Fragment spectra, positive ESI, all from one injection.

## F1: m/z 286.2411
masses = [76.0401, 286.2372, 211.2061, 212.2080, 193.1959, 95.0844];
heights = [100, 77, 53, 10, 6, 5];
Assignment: [M+H]+ of C16H31NO3; probably Gly-C14:0, CCCCCCCCCCCCCC(=O)NCC(=O)O or a near isomer. (p = 0.85). RT = 368 s.
Structure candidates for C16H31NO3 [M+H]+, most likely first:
Gly-C14:0, CCCCCCCCCCCCCC(=O)NCC(=O)O (85%)
other (15%)
Peaks:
m/z 286.2372 C16H32NO3+ (precursor)
m/z 211.2061 C14H27O+ (C2H5NO2 lost)
m/z 193.1959 C14H25+ (C2H7NO3 lost)
m/z 95.0844 C7H11+
m/z 76.0401 C2H6NO2+

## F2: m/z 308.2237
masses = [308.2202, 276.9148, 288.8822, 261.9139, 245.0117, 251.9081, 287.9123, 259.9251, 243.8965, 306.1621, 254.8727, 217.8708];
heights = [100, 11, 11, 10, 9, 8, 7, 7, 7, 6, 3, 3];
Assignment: Ion formula C16H31NNaO3+; adduct and structure open. This ion alone may not settle the call. RT = 368 s

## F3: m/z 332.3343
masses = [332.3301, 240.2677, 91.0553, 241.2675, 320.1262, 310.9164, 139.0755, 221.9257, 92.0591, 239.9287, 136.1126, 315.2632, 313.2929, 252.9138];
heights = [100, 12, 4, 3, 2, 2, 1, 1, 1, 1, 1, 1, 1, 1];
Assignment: [M]+ of C23H42N: Benzyl-dimethyl-tetradecylammonium, CCCCCCCCCCCCCC[N+](C)(C)Cc1ccccc1, or an isomer much like it. This scan alone may not settle the call. (p = 0.91). RT = 375 s.
Structure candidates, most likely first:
Benzyl-dimethyl-tetradecylammonium, CCCCCCCCCCCCCC[N+](C)(C)Cc1ccccc1 as [M]+ (42%)
Piptamine(antibiotic), CCCCCCCCCCCCCCCN(C)Cc1ccccc1 as [M+H]+ (4%)
N-benzylhexadecan-1-amine, CCCCCCCCCCCCCCCCNCc1ccccc1 as [M+H]+ (3%)
other (51%)
Peaks:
m/z 332.3301 C23H42N+ (precursor)
m/z 240.2677 C16H34N+ (C7H8 lost)
m/z 136.1126 C9H14N+
m/z 91.0553 C7H7+

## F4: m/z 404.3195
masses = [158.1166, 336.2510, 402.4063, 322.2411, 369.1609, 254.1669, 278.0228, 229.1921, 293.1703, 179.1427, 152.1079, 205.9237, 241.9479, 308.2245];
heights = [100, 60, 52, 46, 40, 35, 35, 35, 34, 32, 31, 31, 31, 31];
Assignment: Best ion formula, uncertain: C25H42NO3+. This scan alone may not settle the call. RT = 376 s

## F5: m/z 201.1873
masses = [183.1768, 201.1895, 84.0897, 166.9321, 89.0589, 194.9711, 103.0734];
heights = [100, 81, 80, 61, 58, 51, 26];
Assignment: Best ion formula, uncertain: C12H25O2+. This scan alone may not settle the call. RT = 377 s

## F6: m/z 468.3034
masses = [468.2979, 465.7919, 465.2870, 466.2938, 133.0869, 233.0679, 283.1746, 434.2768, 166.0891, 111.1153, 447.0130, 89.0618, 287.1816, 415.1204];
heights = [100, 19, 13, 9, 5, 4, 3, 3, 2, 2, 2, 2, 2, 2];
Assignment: No confident match or formula. RT = 391 s

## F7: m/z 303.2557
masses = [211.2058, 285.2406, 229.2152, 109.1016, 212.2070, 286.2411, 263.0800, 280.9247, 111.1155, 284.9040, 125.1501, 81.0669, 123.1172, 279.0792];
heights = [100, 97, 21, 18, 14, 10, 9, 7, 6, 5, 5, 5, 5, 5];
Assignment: Probably MG 14:0, C17H34O4, as [M+H]+. This scan alone may not settle the call. (p = 0.83). RT = 391 s.
Peaks:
m/z 285.2406 C17H33O3+ (H2O lost)
m/z 229.2152 C14H29O2+ (C3H6O2 lost)
m/z 211.2058 C14H27O+ (C3H8O3 lost)
m/z 123.1172 C9H15+
m/z 111.1155 C8H15+
m/z 109.1016 C8H13+

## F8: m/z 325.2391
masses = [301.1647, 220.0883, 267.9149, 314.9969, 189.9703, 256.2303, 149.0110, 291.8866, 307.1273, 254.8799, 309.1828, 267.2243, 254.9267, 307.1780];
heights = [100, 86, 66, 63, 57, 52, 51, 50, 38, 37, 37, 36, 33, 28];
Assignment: Ion formula C17H34NaO4+; adduct and structure open. This ion alone may not settle the call. RT = 392 s

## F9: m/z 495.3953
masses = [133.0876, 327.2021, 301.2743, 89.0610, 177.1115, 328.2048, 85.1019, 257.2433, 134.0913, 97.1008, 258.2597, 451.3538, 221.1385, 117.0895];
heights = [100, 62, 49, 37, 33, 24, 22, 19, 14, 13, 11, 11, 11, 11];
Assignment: Best ion formula, uncertain: C26H55O8+. This scan alone may not settle the call. (p = 0.71). RT = 399 s.
Structure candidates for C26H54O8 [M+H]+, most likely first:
Dodecylheptaglycol, CCCCCCCCCCCCOCCOCCOCCOCCOCCOCCOCCO (24%)
CCCCCCCCCCCCC(O)COCCOCCOCCOCCOCCOCCO (3%)
other (73%)
Peaks:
m/z 327.2021 C14H31O8+
m/z 301.2743 C18H37O3+
m/z 221.1385 C10H21O5+
m/z 177.1115 C8H17O4+
m/z 133.0876 C6H13O3+
m/z 117.0895 C6H13O2+
m/z 97.1008 C7H13+
m/z 89.0610 C4H9O2+
m/z 85.1019 C6H13+

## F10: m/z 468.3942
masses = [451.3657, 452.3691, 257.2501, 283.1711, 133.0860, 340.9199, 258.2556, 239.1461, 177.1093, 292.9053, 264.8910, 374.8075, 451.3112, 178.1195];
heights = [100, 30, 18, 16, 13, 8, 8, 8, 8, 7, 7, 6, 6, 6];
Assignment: Ion C24H54NO7+, likely [M+NH4]+ of C24H50O7; structure open. Class: Organooxygen compounds. This scan alone may not settle the call. (p = 0.83). RT = 400 s.
Structure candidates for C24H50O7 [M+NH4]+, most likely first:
Hexaethylene glycol monododecyl ether, CCCCCCCCCCCCOCCOCCOCCOCCOCCOCCO (36%)
CCCCCCCCCCC(C)OCCOCCOCCOCCOCCOCCO (in silico) (3%)
CCCCCCCC(CCCC)OCCOCCOCCOCCOCCOCCO (3%)
other (58%)
Peaks:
m/z 451.3657 C24H51O7+ (NH3 lost)
m/z 257.2501 C16H33O2+

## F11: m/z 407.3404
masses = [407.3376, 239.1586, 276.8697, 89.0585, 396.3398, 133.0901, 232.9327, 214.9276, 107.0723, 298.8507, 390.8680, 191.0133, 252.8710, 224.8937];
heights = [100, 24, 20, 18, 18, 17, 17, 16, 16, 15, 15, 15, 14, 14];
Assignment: Best ion formula, uncertain: C22H47O6+. This scan alone may not settle the call. Some main peaks are unassigned, so the spectrum may be mixed. RT = 401 s

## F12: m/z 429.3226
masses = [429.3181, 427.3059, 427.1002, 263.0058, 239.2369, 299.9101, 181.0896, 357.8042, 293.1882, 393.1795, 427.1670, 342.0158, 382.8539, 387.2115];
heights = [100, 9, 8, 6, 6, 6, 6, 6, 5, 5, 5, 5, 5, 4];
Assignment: Best ion formula, uncertain: C22H46NaO6+. This ion alone may not settle the call. RT = 402 s

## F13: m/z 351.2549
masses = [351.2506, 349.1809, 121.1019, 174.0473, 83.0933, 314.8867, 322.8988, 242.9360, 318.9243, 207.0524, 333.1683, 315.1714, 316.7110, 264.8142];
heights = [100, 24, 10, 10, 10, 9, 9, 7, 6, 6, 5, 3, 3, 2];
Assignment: Best ion formula, uncertain: C19H36NaO4+. This ion alone may not settle the call. RT = 404 s

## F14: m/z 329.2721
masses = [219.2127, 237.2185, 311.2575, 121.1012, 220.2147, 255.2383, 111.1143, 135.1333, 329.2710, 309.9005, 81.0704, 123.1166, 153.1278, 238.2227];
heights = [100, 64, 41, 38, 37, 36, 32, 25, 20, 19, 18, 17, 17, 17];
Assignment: Ion formula C19H37O4+; adduct and structure open. This scan alone may not settle the call. RT = 406 s

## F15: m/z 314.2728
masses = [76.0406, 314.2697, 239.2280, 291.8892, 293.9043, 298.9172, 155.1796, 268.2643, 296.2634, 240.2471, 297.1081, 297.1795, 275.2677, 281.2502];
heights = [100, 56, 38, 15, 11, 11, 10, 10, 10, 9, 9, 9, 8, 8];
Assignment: [M+H]+ of C18H35NO3; a weak lead is N-palmitoylglycine, CCCCCCCCCCCCCCCC(=O)NCC(=O)O or something close to it. This scan alone may not settle the call. (p = 0.56). RT = 408 s.
Structure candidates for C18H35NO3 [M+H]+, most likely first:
N-palmitoylglycine, CCCCCCCCCCCCCCCC(=O)NCC(=O)O (38%)
other (62%)
Peaks:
m/z 314.2697 C18H36NO3+ (precursor)
m/z 268.2643 C17H34NO+ (CH2O2 lost)
m/z 155.1796 C11H23+
m/z 76.0406 C2H6NO2+

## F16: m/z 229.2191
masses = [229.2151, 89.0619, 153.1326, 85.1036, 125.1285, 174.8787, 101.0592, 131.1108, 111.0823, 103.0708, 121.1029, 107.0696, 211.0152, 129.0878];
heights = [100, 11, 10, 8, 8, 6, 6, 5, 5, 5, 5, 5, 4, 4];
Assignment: Ion formula C14H29O2+; adduct and structure open. This scan alone may not settle the call. RT = 419 s

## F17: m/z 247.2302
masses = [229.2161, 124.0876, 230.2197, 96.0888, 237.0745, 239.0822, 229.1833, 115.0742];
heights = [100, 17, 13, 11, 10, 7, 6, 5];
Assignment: Best ion formula, uncertain: C14H31O3+. (p = 0.73). RT = 420 s.
Peaks:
m/z 229.2161 C14H29O2+ (H2O lost)
m/z 115.0742 C6H11O2+

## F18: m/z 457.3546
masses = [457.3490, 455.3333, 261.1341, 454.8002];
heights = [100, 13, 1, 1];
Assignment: Best ion formula, uncertain: C24H50NaO6+. This ion alone may not settle the call. RT = 435 s

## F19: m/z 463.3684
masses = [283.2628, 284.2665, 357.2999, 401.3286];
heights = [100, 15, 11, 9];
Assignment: Ion C25H51O7+, likely [M+H]+ of C25H50O7; structure open. This scan alone may not settle the call. (p = 0.85). RT = 437 s.
Structure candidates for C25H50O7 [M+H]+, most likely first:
CCCCCCCCCCCCCCCC(=O)OCCOCC(O)COCCOCCO (in silico) (12%)
CCCCCCCCCCCCCCCC(=O)OCCOCC(COCCO)OCCO (in silico) (5%)
other (83%)
Peaks:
m/z 401.3286 C23H45O5+ (C2H6O2 lost)
m/z 357.2999 C21H41O4+
m/z 283.2628 C18H35O2+

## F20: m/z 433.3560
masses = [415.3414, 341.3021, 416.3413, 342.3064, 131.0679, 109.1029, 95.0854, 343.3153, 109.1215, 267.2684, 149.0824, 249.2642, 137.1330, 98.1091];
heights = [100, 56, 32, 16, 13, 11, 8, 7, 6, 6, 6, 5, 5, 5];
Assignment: [M+H]+ of C24H48O6; a weak lead is 3-(2,3-Dihydroxypropoxy)-2-hydroxypropyl stearate, CCCCCCCCCCCCCCCCCC(=O)OCC(O)COCC(O)CO or something close to it. (p = 0.52). RT = 443 s.
Structure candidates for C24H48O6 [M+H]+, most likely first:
3-(2,3-Dihydroxypropoxy)-2-hydroxypropyl stearate, CCCCCCCCCCCCCCCCCC(=O)OCC(O)COCC(O)CO (34%)
CC(C)CCCCCCCCCCCCCCC(=O)OCC(O)COCC(O)CO (11%)
[2-(2,3-dihydroxypropoxy)-3-hydroxypropyl] octadecanoate, CCCCCCCCCCCCCCCCCC(=O)OCC(CO)OCC(O)CO (3%)
other (52%)
Peaks:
m/z 415.3414 C24H47O5+ (H2O lost)
m/z 341.3021 C21H41O3+ (C3H8O3 lost)
m/z 267.2684 C18H35O+
m/z 149.0824 C6H13O4+
m/z 137.1330 C10H17+
m/z 109.1029 C8H13+
m/z 95.0854 C7H11+

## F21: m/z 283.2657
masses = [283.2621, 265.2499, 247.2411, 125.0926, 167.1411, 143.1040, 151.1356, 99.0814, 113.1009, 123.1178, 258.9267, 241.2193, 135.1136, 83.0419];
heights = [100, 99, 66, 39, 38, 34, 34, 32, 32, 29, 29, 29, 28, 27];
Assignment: Best ion formula, uncertain: C18H35O2+. RT = 464 s

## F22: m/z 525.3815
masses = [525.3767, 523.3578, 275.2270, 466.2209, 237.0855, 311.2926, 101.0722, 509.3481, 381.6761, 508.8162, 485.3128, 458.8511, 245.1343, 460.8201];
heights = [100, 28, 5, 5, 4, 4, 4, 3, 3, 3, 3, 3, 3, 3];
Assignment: Ion formula C28H54NaO7+; adduct and structure open. This scan alone may not settle the call. RT = 466 s

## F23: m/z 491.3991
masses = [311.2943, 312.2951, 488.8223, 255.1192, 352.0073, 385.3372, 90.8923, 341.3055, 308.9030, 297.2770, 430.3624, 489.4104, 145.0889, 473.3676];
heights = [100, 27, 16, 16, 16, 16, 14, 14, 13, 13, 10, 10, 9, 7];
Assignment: Ion C27H55O7+, likely [M+H]+ of C27H54O7; structure open. This scan alone may not settle the call. (p = 0.87). RT = 474 s.
Structure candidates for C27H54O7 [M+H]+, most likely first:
2-[2,3-bis(2-hydroxyethoxy)propoxy]ethyl octadecanoate, CCCCCCCCCCCCCCCCCC(=O)OCCOCC(COCCO)OCCO (29%)
CCCCCCCCCCCCCCCCCC(=O)OCCOCC(O)COCCOCCO (in silico) (7%)
other (64%)
Peaks:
m/z 341.3055 C21H41O3+
m/z 311.2943 C20H39O2+
m/z 297.2770 C19H37O2+

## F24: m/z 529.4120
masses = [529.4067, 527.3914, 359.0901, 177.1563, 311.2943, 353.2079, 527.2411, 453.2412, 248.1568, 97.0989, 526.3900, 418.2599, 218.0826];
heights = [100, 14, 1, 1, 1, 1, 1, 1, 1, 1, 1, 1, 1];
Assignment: Best ion formula, uncertain: C28H58NaO7+. This ion alone may not settle the call. RT = 477 s

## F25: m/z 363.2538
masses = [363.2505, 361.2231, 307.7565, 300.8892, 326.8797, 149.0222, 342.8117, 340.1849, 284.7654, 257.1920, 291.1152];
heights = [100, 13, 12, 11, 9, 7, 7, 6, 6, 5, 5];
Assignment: Best ion formula, uncertain: C22H35O4+. This scan alone may not settle the call. RT = 479 s

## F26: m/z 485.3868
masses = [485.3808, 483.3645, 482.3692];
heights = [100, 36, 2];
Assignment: Best ion formula, uncertain: C26H54NaO6+. This ion alone may not settle the call. RT = 479 s

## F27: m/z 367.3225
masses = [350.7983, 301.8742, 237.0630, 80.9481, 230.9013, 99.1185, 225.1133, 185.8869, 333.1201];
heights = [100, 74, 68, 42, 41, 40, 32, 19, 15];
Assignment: Best ion formula, uncertain: C21H44NaO3+. This ion alone may not settle the call. RT = 493 s

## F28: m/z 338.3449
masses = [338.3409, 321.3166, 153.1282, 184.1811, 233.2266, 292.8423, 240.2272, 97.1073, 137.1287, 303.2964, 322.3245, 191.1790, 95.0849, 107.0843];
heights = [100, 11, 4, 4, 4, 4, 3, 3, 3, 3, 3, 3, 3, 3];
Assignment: Ion formula C22H44NO+; adduct and structure open. This scan alone may not settle the call. RT = 505 s

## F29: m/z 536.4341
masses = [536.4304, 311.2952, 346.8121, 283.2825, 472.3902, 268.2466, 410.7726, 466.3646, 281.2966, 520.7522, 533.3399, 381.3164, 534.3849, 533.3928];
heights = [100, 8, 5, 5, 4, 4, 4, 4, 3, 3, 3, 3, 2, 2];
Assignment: Ion formula C30H59NNaO5+; adduct and structure open. This ion alone may not settle the call. RT = 516 s

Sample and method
Organism: Homo sapiens
Mass spectrometer: maXis
Study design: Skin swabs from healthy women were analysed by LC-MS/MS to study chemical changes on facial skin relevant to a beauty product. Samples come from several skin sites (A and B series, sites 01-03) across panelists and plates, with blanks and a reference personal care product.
Sample metadata: extract: ethanol-water 1:1; method: C18 reverse phase, ESI positive, maXis; clinical group: healthy; material: facial skin swab
Study: Shiseido skin samples
Accession: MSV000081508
